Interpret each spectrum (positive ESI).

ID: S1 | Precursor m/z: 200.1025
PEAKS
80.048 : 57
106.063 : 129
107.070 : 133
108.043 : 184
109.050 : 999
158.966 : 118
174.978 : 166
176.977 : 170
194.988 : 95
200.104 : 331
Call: By mass alone: 107.070 C4H11O3+. Candidate ion formulas, none certain: C8H14N3O3+ (45% of fragment height). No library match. RT = 5.1 min

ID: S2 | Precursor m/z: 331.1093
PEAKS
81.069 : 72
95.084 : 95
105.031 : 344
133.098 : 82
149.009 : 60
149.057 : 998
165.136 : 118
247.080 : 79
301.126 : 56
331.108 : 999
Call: Candidate ion formulas, none certain: C11H20N2NaO8+ (81% of fragment height). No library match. RT = 4.7 min

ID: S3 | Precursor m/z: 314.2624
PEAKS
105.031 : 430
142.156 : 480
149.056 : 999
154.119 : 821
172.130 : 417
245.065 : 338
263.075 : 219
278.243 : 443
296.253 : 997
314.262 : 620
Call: Neutral losses: H2O to 296.253, 2 H2O to 278.243. Formula: undetermined. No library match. RT = 4.8 min

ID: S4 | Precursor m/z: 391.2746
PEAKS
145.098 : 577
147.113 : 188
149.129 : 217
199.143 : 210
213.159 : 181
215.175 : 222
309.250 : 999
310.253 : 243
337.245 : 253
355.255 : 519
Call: Neutral losses: 2 H2O to 355.255, 3 H2O to 337.245. Formula: undetermined. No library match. RT = 5.6 min

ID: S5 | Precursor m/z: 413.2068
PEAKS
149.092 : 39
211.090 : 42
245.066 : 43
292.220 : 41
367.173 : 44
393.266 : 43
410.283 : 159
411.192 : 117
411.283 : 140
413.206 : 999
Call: Tentative composition C23H29N2O5+. This spectrum alone may not be enough to confirm it. RT = 4.4 min

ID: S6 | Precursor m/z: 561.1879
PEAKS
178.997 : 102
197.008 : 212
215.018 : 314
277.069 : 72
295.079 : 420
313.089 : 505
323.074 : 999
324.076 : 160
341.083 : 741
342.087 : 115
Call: Candidate ion formulas, none certain: C30H29N2O9+ (97% of fragment height). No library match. RT = 4.6 min

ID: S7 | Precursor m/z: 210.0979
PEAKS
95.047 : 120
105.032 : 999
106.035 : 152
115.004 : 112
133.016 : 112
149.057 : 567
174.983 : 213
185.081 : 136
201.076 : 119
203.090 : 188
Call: Formula: undetermined. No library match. RT = 4.2 min

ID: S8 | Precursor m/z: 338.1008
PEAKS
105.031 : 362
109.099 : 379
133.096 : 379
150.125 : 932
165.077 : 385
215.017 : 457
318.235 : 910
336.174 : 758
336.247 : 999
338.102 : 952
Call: By mass alone: 133.096 C5H13N2O2+. Formula: undetermined. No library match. RT = 4.9 min

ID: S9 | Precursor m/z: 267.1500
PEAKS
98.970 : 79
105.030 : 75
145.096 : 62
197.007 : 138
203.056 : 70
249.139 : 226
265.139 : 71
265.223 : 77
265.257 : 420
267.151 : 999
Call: Neutral losses: H2O to 249.139. Formula: undetermined. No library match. RT = 5.7 min

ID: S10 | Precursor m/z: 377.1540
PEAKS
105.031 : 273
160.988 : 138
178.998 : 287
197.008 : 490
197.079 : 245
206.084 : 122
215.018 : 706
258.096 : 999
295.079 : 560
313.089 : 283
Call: Candidate ion formulas, none certain: C15H25N2O9+ (90% of fragment height). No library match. RT = 4.6 min

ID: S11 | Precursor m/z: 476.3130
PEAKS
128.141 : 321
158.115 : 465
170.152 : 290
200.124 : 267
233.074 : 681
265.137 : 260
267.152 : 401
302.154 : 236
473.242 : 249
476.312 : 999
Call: Formula: undetermined. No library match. RT = 4.3 min

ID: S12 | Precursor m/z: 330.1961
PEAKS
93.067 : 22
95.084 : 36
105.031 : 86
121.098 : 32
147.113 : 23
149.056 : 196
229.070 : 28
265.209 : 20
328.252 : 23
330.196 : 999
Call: Formula: undetermined. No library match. RT = 5.6 min

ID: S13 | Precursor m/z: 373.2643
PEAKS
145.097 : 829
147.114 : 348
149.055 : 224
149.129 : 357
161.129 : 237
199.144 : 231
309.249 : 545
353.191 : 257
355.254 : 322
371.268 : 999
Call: Neutral losses: H2O to 355.254, CH2O2 + H2O to 309.249. Formula: undetermined. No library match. RT = 5.6 min

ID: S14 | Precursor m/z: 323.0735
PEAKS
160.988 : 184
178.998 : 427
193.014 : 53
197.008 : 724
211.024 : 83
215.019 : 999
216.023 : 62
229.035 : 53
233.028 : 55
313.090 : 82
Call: Candidate ion formulas, none certain: C10H15N2O10+ (83% of fragment height). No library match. RT = 4.5 min

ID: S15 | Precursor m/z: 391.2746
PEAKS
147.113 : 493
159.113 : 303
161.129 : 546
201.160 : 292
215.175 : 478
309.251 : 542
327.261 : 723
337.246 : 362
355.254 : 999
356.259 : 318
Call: Neutral losses: 2 H2O to 355.254, 3 H2O to 337.246, CH2O2 + H2O to 327.261. Candidate ion formulas, none certain: C18H39N4O3S+ (80% of fragment height). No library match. RT = 5.4 min

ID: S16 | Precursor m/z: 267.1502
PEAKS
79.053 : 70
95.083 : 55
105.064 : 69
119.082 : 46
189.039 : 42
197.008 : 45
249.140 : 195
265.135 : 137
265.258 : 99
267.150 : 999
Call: Neutral losses: H2O to 249.140. By mass alone: 105.064 C3H9N2O2+. Formula: undetermined. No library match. RT = 5.5 min

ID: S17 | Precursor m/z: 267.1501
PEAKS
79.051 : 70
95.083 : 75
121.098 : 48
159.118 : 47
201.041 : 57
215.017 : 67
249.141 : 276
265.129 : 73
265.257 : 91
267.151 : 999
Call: Neutral losses: H2O to 249.141. Formula: undetermined. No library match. RT = 5.5 min

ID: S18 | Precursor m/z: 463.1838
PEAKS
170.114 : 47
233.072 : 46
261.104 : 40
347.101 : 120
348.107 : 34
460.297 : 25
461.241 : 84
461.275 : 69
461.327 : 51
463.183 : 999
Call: Formula: undetermined. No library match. RT = 5.3 min

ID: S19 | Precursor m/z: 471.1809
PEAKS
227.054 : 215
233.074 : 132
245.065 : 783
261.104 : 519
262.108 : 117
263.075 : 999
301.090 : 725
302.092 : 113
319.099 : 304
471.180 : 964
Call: Candidate ion formulas, none certain: C22H32O9P+ (95% of fragment height). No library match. RT = 4.8 min

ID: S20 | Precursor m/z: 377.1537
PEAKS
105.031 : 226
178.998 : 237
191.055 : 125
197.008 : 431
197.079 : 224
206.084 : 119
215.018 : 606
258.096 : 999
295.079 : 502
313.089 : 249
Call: Candidate ion formulas, none certain: C15H25N2O9+ (93% of fragment height). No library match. RT = 4.6 min

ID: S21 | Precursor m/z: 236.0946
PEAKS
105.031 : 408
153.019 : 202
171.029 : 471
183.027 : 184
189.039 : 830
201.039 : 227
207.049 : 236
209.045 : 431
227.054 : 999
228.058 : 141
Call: Probably not a sample metabolite as such: calcium adduct ion, CaC11H18NO2+. (p = 0.69). RT = 4.8 min

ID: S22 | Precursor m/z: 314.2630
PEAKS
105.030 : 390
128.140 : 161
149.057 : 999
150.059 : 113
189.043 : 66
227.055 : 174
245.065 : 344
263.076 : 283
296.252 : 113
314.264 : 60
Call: Neutral losses: H2O to 296.252. Formula: undetermined. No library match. RT = 4.8 min

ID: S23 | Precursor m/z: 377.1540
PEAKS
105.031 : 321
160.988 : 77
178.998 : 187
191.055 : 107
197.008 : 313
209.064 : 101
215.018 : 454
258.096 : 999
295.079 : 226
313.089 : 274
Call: Candidate ion formulas, none certain: C15H25N2O9+ (85% of fragment height). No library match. RT = 4.6 min

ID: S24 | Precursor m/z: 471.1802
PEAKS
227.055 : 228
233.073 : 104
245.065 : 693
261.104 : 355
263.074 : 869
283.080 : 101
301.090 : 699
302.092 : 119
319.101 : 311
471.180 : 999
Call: Candidate ion formulas, none certain: C22H32O9P+ (98% of fragment height); C21H31N2O8S+ (100% of fragment height). The first would be C22H31O9P as [M+H]+. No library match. RT = 4.9 min

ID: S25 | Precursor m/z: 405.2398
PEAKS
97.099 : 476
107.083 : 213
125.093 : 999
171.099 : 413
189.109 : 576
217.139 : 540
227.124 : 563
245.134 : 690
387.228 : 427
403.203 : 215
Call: Neutral losses: H2O to 387.228. Formula: undetermined. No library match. RT = 4.7 min

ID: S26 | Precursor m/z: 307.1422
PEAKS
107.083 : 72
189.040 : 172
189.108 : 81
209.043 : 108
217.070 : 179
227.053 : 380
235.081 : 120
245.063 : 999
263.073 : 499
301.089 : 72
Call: Probably not a sample metabolite as such: calcium adduct ion, CaC12H29NO3S+. (p = 0.56). RT = 5.7 min

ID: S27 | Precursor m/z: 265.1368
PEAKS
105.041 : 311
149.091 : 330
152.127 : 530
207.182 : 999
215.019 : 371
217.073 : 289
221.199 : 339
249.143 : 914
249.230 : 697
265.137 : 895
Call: Formula: undetermined. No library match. RT = 4.3 min

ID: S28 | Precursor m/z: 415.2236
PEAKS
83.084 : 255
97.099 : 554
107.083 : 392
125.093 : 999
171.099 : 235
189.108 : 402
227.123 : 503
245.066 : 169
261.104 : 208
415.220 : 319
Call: By mass alone: 83.084 C6H11+. Formula: undetermined. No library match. RT = 4.8 min

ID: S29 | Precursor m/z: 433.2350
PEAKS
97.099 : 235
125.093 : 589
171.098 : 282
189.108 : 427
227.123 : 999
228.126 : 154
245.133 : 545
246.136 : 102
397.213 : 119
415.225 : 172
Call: Tentative composition C23H38KO5+. Another ion of the same compound would help confirm this. Much of the strong signal is not assigned to this ion. RT = 4.8 min

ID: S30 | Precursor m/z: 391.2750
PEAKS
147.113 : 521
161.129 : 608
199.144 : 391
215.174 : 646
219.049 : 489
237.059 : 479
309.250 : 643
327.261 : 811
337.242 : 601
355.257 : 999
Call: Neutral losses: 2 H2O to 355.257, 3 H2O to 337.242, CH2O2 + H2O to 327.261. Formula: undetermined. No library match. RT = 5.4 min

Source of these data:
Sample origin: Homo sapiens
Acquired on: impact
Material: Urine
Method: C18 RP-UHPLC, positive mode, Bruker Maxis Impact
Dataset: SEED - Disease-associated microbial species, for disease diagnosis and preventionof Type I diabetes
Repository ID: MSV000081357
